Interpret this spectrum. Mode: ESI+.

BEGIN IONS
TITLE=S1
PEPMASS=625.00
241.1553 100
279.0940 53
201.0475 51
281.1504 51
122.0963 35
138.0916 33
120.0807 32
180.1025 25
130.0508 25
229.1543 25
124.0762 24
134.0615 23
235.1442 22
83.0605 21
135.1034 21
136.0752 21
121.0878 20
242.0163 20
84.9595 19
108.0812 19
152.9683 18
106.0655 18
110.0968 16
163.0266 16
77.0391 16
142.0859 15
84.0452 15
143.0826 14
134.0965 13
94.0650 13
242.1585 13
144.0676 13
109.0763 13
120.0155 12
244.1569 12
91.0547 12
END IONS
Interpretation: Likely inorganic or metal-containing ion. This scan alone may not settle the call. Estimated probability 0.78. Observed at 62 s.

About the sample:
Source given for the study: cover crops
Setting: hydroponic
Method: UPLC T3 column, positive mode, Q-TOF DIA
Material: root exudate
Data set: CoverCrop RootExudates LCMS/MS DIA
Keywords: cover crops, root exudates
